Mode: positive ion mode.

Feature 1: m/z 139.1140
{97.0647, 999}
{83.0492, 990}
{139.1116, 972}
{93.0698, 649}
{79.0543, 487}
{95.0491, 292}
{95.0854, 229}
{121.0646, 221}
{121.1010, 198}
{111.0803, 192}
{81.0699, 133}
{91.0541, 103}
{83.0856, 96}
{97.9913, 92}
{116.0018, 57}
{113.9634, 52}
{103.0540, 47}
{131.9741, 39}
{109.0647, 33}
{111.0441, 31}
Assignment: Formula: undetermined. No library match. RT 270 s.

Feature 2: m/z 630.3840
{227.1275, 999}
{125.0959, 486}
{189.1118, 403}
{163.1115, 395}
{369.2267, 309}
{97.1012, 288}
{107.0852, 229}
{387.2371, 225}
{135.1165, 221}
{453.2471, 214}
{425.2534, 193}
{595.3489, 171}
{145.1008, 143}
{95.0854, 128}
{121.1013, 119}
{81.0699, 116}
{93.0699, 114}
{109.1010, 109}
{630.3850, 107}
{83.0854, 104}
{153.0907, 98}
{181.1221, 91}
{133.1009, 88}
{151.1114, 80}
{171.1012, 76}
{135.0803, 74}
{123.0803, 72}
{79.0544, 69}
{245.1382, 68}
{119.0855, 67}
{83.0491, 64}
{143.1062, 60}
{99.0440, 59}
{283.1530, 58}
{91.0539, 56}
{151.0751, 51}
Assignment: C32H56NO11+; most likely C32H52O11 as [M+NH4]+. No structure assigned. (p = 0.75). RT 329 s.
Fragment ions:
630.3850: C32H56NO11+ precursor
595.3489: C32H51O10+
453.2471: C24H37O8+
425.2534: C23H37O7+
387.2371: C20H35O7+
369.2267: C20H33O6+
283.1530: C15H23O5+
245.1382: C12H21O5+
227.1275: C12H19O4+
189.1118: C9H17O4+
181.1221: C11H17O2+
171.1012: C9H15O3+
163.1115: C11H15O+
153.0907: C9H13O2+
151.1114: C10H15O+
151.0751: C9H11O2+
145.1008: C11H13+
143.1062: C8H15O2+
135.1165: C10H15+
133.1009: C10H13+
123.0803: C8H11O+
119.0855: C9H11+
109.1010: C8H13+
107.0852: C8H11+
99.0440: C5H7O2+
97.1012: C7H13+
95.0854: C7H11+
93.0699: C7H9+
91.0539: C7H7+
83.0854: C6H11+
83.0491: C5H7O+
81.0699: C6H9+
79.0544: C6H7+

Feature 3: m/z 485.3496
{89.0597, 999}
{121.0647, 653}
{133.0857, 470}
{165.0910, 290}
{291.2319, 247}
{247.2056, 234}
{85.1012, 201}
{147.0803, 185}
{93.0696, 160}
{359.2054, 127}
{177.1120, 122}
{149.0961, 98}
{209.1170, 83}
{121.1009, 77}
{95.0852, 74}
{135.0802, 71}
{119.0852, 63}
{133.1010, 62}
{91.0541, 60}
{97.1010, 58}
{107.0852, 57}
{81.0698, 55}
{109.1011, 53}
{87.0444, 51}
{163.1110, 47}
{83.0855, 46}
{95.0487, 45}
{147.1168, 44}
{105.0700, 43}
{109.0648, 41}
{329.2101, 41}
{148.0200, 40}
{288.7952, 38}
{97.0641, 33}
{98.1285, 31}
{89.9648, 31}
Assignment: Small ions: 165.0910 C10H13O2+, 149.0961 C10H13O+, 133.1010 C10H13+, 133.0857 C6H13O3+, 121.0647 C8H9O+, 119.0852 C9H11+, 109.1011 C8H13+, 107.0852 C8H11+, 97.1010 C7H13+, 95.0852 C7H11+, 93.0696 C7H9+, 91.0541 C7H7+, 89.0597 C4H9O2+, 87.0444 C4H7O2+, 85.1012 C6H13+, 81.0698 C6H9+. Formula: undetermined. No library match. RT 386 s.

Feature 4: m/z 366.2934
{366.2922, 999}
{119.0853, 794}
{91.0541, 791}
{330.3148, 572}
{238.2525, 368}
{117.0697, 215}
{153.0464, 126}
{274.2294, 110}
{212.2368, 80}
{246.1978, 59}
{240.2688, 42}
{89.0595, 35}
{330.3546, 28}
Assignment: C23H41ClN+; most likely C23H40ClN as [M+H]+. No structure assigned. Likely class: Benzene and substituted derivatives. (p = 0.71). RT 374 s.
Fragment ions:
366.2922: C23H41ClN+ precursor
330.3148: C23H40N+
274.2294: C16H33ClN+
246.1978: C14H29ClN+
240.2688: C16H34N+
238.2525: C16H32N+
212.2368: C14H30N+
153.0464: C9H10Cl+
119.0853: C9H11+
117.0697: C9H9+
91.0541: C7H7+

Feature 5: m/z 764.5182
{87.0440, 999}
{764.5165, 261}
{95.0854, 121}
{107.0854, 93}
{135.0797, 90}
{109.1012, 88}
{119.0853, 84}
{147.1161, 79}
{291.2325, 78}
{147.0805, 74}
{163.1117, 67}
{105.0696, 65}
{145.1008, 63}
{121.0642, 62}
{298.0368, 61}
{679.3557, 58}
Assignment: Small ions: 163.1117 C11H15O+, 147.1161 C11H15+, 145.1008 C11H13+, 119.0853 C9H11+, 109.1012 C8H13+, 107.0854 C8H11+, 105.0696 C8H9+, 95.0854 C7H11+, 87.0440 C4H7O2+. Formula: undetermined. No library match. RT 410 s.

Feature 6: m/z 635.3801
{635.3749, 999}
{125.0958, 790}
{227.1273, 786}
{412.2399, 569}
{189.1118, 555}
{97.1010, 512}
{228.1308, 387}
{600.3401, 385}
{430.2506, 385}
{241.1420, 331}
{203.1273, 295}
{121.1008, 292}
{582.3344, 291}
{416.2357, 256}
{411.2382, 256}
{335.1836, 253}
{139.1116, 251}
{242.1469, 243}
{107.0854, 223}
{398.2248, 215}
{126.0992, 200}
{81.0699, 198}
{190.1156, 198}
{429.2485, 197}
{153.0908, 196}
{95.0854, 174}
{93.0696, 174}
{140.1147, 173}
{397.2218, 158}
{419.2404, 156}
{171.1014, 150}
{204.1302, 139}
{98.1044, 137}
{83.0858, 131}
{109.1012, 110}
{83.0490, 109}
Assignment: Ion formula probably C31H56NO12+. The selected precursor is its M+1 isotope peak. (p = 0.55). RT 322 s.

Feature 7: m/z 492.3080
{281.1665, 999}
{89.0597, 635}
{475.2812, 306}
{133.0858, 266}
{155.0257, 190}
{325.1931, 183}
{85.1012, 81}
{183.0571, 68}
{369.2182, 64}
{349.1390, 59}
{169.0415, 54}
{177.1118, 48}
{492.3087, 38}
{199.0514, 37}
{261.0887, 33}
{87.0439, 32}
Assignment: C25H47ClNO6+; most likely C25H43ClO6 as [M+NH4]+. No structure assigned. (p = 0.89). RT 399 s.
Fragment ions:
492.3087: C25H47ClNO6+ precursor
475.2812: C25H44ClO6+
183.0571: C10H12ClO+
169.0415: C9H10ClO+
155.0257: C8H8ClO+
85.1012: C6H13+
Chance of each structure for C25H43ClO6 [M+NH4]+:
CCCCCCCCCc1ccc(OCCOCCOCCOCCOCCO)c(Cl)c1 (in silico) (0.13)
CCCCCCC(C)(C)c1ccc(OCCOCCOCCOCCOCCO)c(Cl)c1 (in silico) (0.05)
none of these (0.82)

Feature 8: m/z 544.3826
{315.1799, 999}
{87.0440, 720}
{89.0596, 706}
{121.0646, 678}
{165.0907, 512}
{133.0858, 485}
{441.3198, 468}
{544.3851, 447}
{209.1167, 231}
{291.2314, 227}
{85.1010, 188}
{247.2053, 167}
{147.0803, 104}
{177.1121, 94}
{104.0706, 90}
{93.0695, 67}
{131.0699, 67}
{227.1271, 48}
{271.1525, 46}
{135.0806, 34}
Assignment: [M+NH4]+ of C29H50O8; best candidate, uncertain: CCCCCCCCCc1ccc(OCCOCCOCCOCCOCCOCCOC(C)=O)cc1. Likely class: Phenol ethers. (p = 0.50). RT 415 s.
Fragment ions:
544.3851: C29H54NO8+ precursor
441.3198: C25H45O6+
315.1799: C16H27O6+
291.2314: C19H31O2+
247.2053: C17H27O+
227.1271: C12H19O4+
209.1167: C12H17O3+
165.0907: C10H13O2+
147.0803: C10H11O+
131.0699: C6H11O3+
121.0646: C8H9O+
93.0695: C7H9+
87.0440: C4H7O2+
85.1010: C6H13+
Chance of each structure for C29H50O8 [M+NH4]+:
CCCCCCCCCc1ccc(OCCOCCOCCOCCOCCOCCOC(C)=O)cc1 (0.50)
CCCCCCCCCc1ccc(OCCOCCOCCOCCOCCOCCCC(=O)O)cc1 (0.06)
CCCCCCCCCc1ccc(OCCOCCOCCOCCOCCOCCOCC=O)cc1 (0.04)
CCCCCCCCCc1ccc(OCCOCCOCCOCCOCCOCCC(=O)OC)cc1 (0.03)
none of these (0.37)

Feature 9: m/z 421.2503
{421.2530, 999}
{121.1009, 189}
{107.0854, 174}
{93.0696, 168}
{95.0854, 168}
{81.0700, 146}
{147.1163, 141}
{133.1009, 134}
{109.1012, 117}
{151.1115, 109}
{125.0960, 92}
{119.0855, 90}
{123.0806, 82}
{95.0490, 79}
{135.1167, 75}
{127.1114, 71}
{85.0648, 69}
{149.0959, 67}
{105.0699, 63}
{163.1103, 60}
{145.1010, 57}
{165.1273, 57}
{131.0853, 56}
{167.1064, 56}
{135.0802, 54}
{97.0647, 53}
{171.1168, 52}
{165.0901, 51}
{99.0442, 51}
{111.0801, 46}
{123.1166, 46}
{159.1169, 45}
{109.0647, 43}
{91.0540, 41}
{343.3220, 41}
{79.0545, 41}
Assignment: Small ions: 171.1168 C13H15+, 165.1273 C11H17O+, 159.1169 C12H15+, 151.1115 C10H15O+, 149.0959 C10H13O+, 147.1163 C11H15+, 145.1010 C11H13+, 135.1167 C10H15+, 133.1009 C10H13+, 131.0853 C10H11+, 127.1114 C8H15O+, 123.1166 C9H15+, 123.0806 C8H11O+, 119.0855 C9H11+, 111.0801 C7H11O+, 109.1012 C8H13+, 109.0647 C7H9O+, 107.0854 C8H11+, 105.0699 C8H9+, 99.0442 C5H7O2+, 97.0647 C6H9O+, 95.0854 C7H11+, 95.0490 C6H7O+, 93.0696 C7H9+, 91.0540 C7H7+, 85.0648 C5H9O+, 81.0700 C6H9+, 79.0545 C6H7+. Ranked ion formulas (unconfirmed): C24H38O4P+ (score 0.09, explains 96%). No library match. RT 343 s.

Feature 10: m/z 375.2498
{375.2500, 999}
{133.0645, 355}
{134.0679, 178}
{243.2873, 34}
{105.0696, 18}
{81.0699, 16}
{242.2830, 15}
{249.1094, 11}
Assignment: C21H36NaO4+; most likely C21H36O4 as [M+Na]+. No structure assigned. Another ion of the same compound would help confirm this. (p = 0.86). RT 388 s.
Fragment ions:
375.2500: C21H36NaO4+ precursor
133.0645: C9H9O+
105.0696: C8H9+
81.0699: C6H9+

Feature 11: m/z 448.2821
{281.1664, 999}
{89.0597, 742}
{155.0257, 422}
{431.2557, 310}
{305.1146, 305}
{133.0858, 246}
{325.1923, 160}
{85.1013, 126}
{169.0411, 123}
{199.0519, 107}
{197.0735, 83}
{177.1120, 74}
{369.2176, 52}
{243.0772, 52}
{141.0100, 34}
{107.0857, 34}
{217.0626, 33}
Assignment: C23H43ClNO5+; most likely C23H39ClO5 as [M+NH4]+. No structure assigned. (p = 0.74). RT 401 s.
Fragment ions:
431.2557: C23H40ClO5+
369.2176: C21H34ClO3+
305.1146: C14H22ClO5+
243.0772: C12H16ClO3+
199.0519: C10H12ClO2+
197.0735: C11H14ClO+
169.0411: C9H10ClO+
155.0257: C8H8ClO+
85.1013: C6H13+

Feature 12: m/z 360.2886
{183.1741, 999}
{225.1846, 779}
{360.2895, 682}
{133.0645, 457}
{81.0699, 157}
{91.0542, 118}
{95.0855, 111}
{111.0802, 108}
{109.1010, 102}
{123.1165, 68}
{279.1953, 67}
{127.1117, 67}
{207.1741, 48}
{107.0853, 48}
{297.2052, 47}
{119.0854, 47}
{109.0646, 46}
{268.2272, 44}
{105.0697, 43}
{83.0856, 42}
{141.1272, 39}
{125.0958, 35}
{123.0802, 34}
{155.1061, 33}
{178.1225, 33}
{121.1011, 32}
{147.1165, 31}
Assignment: Ion formula probably C23H38NO2+. (p = 0.78). RT 288 s.
Fragment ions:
360.2895: C23H38NO2+ precursor
268.2272: C16H30NO2+
225.1846: C14H25O2+
207.1741: C14H23O+
183.1741: C12H23O+
133.0645: C9H9O+
127.1117: C8H15O+
123.1165: C9H15+
119.0854: C9H11+
111.0802: C7H11O+
109.1010: C8H13+
109.0646: C7H9O+
107.0853: C8H11+
105.0697: C8H9+
95.0855: C7H11+
91.0542: C7H7+
83.0856: C6H11+
81.0699: C6H9+

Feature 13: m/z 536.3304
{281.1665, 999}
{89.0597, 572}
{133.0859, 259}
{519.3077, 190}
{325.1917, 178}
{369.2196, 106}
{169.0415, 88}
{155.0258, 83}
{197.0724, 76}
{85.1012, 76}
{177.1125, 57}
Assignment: Small ions: 133.0859 C6H13O3+, 89.0597 C4H9O2+, 85.1012 C6H13+. Formula: undetermined. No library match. RT 400 s.

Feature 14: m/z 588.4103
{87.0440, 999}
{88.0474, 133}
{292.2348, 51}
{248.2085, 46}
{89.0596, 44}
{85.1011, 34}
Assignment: [M+NH4]+ of C31H54O9; best candidate, uncertain: CCCCCCCCCc1ccc(OCCOCCOCCOCCOCCOCCOCCOC(C)=O)cc1. (p = 0.60). RT 417 s.
Fragment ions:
87.0440: C4H7O2+
Chance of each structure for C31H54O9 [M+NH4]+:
CCCCCCCCCc1ccc(OCCOCCOCCOCCOCCOCCOCCOC(C)=O)cc1 (0.60)
CCCCCCCCCc1ccc(OCCOCCOCCOCCOCCOCCOCCOCC=O)cc1 (0.04)
CCCCCCCCCc1ccc(OCCOCCOCCOCCOCCOCCOCCCC(=O)O)cc1 (0.04)
none of these (0.32)

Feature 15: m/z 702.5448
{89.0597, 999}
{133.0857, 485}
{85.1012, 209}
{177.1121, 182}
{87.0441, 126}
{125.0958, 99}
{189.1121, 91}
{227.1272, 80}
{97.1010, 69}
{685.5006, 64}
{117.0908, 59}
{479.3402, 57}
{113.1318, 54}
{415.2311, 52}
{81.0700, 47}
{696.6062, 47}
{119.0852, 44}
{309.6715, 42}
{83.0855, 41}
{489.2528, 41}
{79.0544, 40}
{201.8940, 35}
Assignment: Small ions: 133.0857 C6H13O3+, 117.0908 C6H13O2+, 113.1318 C8H17+, 97.1010 C7H13+, 89.0597 C4H9O2+, 87.0441 C4H7O2+, 85.1012 C6H13+. Formula: undetermined. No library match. RT 399 s.

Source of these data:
Species named by the depositors: Homo sapiens
Instrument: Q Exactive
Setting: house
Extract: ethanol
Material: surface swab
Project: Homechem LCMS data
MassIVE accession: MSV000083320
